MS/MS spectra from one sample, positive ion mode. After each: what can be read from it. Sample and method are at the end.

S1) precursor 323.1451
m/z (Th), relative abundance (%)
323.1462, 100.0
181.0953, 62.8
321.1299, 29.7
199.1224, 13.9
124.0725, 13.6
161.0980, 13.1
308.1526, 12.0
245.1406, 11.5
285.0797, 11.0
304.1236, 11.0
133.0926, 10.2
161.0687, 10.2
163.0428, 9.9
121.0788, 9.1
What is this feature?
No confident formula. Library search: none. Retention 2.4 min.

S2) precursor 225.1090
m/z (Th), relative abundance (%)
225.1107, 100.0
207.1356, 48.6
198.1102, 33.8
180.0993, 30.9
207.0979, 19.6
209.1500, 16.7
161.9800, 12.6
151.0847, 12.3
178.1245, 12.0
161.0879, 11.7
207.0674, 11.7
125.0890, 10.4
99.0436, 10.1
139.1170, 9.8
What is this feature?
Neutral losses: H2O to 207.0979. Small ions: 99.0436 C5H7O2+. No confident formula. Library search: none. Retention 2.4 min.

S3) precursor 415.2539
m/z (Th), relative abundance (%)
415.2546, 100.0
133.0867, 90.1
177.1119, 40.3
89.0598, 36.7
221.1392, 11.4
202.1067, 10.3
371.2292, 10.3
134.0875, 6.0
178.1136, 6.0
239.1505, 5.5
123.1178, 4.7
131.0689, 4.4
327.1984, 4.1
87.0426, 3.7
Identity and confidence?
Ion formula C18H39O10+; adduct and structure open. This scan alone may not settle the call. Retention 2.4 min.

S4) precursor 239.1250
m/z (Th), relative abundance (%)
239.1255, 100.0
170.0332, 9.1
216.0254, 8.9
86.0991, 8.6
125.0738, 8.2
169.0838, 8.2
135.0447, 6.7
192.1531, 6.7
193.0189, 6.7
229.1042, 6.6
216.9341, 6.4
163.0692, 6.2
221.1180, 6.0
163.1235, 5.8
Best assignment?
Best ion formula, uncertain: C11H20NaO4+. This scan alone may not settle the call. Retention 2.4 min.

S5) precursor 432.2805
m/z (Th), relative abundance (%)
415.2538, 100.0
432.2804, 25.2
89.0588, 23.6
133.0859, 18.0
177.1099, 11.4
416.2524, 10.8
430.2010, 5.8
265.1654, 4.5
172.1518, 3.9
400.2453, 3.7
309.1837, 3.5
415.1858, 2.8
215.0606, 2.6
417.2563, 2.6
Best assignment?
Ion formula C18H42NO10+; adduct and structure open. This ion alone may not settle the call. Retention 2.4 min.

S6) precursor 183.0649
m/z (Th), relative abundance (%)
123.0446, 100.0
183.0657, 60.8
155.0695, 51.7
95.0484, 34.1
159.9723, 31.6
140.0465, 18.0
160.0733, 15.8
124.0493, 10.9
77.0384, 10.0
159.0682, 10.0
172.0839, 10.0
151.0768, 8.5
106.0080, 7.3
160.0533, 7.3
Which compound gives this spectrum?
Likely formula C9H10O4 ([M+H]+, ion C9H11O4+). Retention 2.5 min.
Annotated peaks: 183.0657 = C9H11O4+ (precursor) | 155.0695 = C8H11O3+ (loss of CO) | 140.0465 = C7H8O3+• | 123.0446 = C7H7O2+ (loss of C2H4O2) | 95.0484 = C6H7O+ (loss of C3H4O3) | 77.0384 = C6H5+
Chance of each structure for C9H10O4 [M+H]+: Syringaldehyde, COc1cc(C=O)cc(OC)c1O: 0.26 | none of these: 0.74

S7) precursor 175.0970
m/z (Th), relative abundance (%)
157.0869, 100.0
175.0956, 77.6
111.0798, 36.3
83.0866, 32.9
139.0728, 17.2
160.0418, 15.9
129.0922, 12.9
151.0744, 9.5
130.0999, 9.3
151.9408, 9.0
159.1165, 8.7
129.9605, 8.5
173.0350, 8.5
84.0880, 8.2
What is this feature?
Ion formula C8H15O4+; adduct and structure open. This scan alone may not settle the call. Retention 2.5 min.

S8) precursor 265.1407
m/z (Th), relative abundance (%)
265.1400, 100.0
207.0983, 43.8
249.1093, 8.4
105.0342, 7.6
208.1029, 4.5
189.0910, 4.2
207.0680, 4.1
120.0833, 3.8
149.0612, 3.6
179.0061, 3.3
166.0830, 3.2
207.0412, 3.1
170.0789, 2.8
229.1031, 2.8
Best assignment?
Best ion formula, uncertain: C13H22NaO4+. Retention 2.5 min.
Annotated peaks: 265.1400 = C13H22NaO4+ (precursor) | 249.1093 = C12H18NaO4+ (loss of CH4) | 207.0983 = C10H16NaO3+ (loss of C3H6O)

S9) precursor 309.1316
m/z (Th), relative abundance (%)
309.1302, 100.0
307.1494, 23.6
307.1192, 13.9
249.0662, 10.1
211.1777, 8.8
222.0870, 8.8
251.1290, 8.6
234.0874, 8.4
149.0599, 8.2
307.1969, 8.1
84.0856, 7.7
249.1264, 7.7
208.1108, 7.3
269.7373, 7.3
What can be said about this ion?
Best ion formula, uncertain: C14H22NaO6+. This scan alone may not settle the call. Retention 2.5 min.

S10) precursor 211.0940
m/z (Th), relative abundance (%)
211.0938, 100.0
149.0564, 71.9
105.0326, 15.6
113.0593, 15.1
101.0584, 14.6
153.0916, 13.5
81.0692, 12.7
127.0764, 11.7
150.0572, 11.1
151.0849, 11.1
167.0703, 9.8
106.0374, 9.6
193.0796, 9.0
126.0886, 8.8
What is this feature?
Best ion formula, uncertain: C9H16NaO4+. Retention 2.5 min.

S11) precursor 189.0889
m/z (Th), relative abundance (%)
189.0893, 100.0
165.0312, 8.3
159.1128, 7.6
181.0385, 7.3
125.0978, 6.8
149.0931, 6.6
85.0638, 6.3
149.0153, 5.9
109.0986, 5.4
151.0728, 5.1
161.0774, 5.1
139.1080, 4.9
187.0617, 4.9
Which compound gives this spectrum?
Ion formula C10H14NaO2+; adduct and structure open. This ion alone may not settle the call. Retention 2.5 min.

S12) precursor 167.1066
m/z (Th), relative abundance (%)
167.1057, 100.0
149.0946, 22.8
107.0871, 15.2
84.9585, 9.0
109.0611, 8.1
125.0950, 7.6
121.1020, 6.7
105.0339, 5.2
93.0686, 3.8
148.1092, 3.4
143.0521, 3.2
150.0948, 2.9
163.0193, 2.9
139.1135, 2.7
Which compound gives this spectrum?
Likely formula C10H14O2 ([M+H]+, ion C10H15O2+). Retention 2.5 min.

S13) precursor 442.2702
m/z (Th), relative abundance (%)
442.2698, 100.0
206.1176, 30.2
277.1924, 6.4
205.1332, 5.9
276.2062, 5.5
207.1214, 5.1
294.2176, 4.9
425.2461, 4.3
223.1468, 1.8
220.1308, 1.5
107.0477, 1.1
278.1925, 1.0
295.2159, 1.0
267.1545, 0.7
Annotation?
Likely formula C25H35N3O4 ([M+H]+, ion C25H36N3O4+). Likely class: Phenols. Retention 2.5 min.
Annotated peaks: 442.2698 = C25H36N3O4+ (precursor) | 276.2062 = C16H26N3O+ | 223.1468 = C17H19+ | 206.1176 = C12H16NO2+ | 205.1332 = C12H17N2O+
Chance of each structure for C25H35N3O4 [M+H]+: NCCCCN(CCCNC(=O)CCc1ccc(O)cc1)C(=O)CCc1ccc(O)cc1 (in silico): 0.11 | O=C(CCc1ccc(O)cc1)NCCCCNCCCNC(=O)CCc1ccc(O)cc1 (in silico): 0.05 | none of these: 0.84

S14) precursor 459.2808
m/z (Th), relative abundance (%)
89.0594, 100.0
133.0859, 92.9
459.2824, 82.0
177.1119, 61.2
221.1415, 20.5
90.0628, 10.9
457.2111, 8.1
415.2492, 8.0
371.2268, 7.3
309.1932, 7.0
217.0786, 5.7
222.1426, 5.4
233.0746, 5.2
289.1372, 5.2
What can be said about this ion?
Small ions: 133.0859 C6H13O3+, 89.0594 C4H9O2+. No confident formula. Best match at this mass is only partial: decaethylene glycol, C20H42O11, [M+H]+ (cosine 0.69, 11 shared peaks). Retention 2.5 min.

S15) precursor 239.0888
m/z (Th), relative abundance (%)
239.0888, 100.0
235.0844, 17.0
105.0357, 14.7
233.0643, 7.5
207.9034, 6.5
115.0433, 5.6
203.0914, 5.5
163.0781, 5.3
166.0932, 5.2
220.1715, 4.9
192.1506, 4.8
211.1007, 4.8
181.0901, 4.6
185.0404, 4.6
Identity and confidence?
Best ion formula, uncertain: C10H16NaO5+. This ion alone may not settle the call. Retention 2.6 min.

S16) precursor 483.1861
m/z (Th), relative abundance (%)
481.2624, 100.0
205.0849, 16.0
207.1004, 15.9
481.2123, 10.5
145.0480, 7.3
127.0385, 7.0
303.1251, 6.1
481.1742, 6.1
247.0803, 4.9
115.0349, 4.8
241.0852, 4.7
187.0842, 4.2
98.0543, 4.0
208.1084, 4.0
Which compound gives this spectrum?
Best ion formula, uncertain: C23H31O11+. This spectrum alone may not be enough to confirm it. Some main peaks are unassigned, so the spectrum may be mixed. Retention 2.6 min.

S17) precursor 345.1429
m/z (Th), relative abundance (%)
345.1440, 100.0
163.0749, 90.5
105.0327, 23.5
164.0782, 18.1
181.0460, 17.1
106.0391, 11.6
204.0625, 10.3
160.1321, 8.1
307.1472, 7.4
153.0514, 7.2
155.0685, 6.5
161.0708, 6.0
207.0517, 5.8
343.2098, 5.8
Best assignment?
Small ions: 106.0391 C5H4N3+, 105.0327 C7H5O+. No confident formula. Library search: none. Retention 2.6 min.

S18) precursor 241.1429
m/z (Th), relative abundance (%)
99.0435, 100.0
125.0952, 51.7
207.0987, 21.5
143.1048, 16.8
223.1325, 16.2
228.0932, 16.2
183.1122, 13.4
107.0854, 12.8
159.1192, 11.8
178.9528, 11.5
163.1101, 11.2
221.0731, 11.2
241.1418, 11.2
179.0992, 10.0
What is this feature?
Best ion formula, uncertain: C13H21O4+. This scan alone may not settle the call. Retention 2.6 min.
Annotated peaks: 241.1418 = C13H21O4+ (precursor) | 223.1325 = C13H19O3+ (loss of H2O) | 125.0952 = C8H13O+ | 107.0854 = C8H11+ | 99.0435 = C5H7O2+

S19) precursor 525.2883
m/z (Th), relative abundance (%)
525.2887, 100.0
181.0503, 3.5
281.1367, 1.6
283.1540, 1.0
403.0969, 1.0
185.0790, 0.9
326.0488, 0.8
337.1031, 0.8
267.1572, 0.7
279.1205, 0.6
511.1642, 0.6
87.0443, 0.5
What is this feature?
Ion formula C22H46NaO12+; adduct and structure open. This ion alone may not settle the call. Retention 2.6 min.

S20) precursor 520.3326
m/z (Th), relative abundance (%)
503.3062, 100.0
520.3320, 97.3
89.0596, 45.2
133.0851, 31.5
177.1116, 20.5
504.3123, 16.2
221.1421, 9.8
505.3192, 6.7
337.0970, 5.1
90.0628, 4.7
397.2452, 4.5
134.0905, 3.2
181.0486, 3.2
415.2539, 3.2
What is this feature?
Ion formula C22H50NO12+; adduct and structure open. Retention 2.6 min.

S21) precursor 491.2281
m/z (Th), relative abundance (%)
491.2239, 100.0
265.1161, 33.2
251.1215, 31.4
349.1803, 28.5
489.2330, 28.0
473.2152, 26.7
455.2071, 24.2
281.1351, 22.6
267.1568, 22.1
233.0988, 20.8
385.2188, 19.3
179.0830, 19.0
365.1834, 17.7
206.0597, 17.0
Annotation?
Best ion formula, uncertain: C26H35O9+. This scan alone may not settle the call. Retention 2.6 min.

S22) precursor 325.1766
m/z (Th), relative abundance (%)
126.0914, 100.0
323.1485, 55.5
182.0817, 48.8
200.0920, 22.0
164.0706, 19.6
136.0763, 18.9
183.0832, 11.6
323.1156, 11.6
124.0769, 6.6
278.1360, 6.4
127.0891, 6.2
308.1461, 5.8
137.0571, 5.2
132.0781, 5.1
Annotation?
Best ion formula, uncertain: C16H25N2O5+. This scan alone may not settle the call. Retention 2.7 min.

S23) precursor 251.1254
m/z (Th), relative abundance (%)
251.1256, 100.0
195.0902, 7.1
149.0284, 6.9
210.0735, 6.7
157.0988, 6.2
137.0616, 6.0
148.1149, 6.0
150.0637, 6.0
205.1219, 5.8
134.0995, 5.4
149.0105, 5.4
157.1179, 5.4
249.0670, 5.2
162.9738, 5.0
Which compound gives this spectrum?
Best ion formula, uncertain: C12H20NaO4+. This scan alone may not settle the call. Retention 2.7 min.

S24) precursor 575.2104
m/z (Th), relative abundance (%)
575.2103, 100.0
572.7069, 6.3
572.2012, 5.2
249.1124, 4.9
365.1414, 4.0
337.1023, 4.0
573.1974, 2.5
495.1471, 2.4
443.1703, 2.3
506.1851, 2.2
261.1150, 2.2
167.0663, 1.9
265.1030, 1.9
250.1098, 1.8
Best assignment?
Best ion formula, uncertain: C27H36NaO12+. This scan alone may not settle the call. Retention 2.7 min.

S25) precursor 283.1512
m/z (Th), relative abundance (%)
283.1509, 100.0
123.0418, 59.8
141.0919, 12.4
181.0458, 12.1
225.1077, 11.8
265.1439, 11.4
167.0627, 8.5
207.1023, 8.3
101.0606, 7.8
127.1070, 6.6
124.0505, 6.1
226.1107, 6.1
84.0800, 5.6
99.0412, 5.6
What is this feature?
Best ion formula, uncertain: C13H24NaO5+. This ion alone may not settle the call. Retention 2.7 min.
Annotated peaks: 283.1509 = C13H24NaO5+ (precursor) | 181.0458 = C7H10NaO4+ | 124.0505 = C7H8O2+• | 123.0418 = C5H8NaO2+ | 99.0412 = C3H8NaO2+

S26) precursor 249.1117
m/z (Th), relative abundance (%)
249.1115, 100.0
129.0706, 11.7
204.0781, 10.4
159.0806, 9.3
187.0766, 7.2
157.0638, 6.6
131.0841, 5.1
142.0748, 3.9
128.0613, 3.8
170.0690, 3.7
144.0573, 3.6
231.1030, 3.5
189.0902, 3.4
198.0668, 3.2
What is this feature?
Ion formula C14H17O4+; adduct and structure open. Retention 2.7 min.

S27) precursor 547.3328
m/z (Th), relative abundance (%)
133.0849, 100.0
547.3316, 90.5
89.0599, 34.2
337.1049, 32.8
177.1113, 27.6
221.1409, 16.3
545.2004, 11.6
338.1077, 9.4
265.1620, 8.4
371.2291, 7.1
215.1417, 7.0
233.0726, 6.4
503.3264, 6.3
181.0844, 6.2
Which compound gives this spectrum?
[M+H]+ of C24H50O13, probably dodecaethylene glycol, OCCOCCOCCOCCOCCOCCOCCOCCOCCOCCOCCOCCO. This scan alone may not settle the call. Retention 2.7 min.
Annotated peaks: 547.3316 = C24H51O13+ (precursor) | 215.1417 = C15H19O+ | 181.0844 = C10H13O3+ | 177.1113 = C8H17O4+ from *CCOCCOCCOCCO | 133.0849 = C6H13O3+ from *CCOCCOCCO | 89.0599 = C4H9O2+ from *CCOCCO
Chance of each structure for C24H50O13 [M+H]+: dodecaethylene glycol, OCCOCCOCCOCCOCCOCCOCCOCCOCCOCCOCCOCCO: 0.74 | OCCOCCOCCOCCOCCOCCCCOCCOCCOCCOCCOCCOO: 0.11 | COC(COCCOCCOCCOCCOCCOCCOCCOCCOCCOCCO)OC: 0.04 | none of these: 0.11

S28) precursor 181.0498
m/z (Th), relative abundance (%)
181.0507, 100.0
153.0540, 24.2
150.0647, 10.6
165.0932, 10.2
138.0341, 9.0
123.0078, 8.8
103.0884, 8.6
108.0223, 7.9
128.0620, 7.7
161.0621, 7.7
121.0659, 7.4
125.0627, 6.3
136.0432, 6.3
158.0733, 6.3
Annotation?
Neutral losses: CO to 153.0540. Small ions: 153.0540 C8H9O3+. No confident formula. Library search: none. Retention 2.7 min.

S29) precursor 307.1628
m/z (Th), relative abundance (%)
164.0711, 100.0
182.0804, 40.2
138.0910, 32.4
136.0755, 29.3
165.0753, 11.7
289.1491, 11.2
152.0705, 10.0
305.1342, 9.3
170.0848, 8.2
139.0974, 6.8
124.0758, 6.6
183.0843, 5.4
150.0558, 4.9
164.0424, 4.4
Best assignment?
Small ions: 152.0705 C8H10NO2+, 139.0974 C6H11N4+, 138.0910 C8H12NO+, 136.0755 C8H10NO+, 124.0758 C7H10NO+. No confident formula. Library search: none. Retention 2.7 min.

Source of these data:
Species: Homo sapiens
Mass spectrometer: maXis
Preparation in this study: Fecal extraction by standard SOP; Dionex UHPLC with Kinetex C18 column (50x2.1 mm), water/acetonitrile with 0.1% formic acid gradient, 13 min; Bruker maXis Impact HD qTOF, m/z 80-2000, data-dependent MS/MS.
Sample: material: feces
Dataset: Danone fermentation study
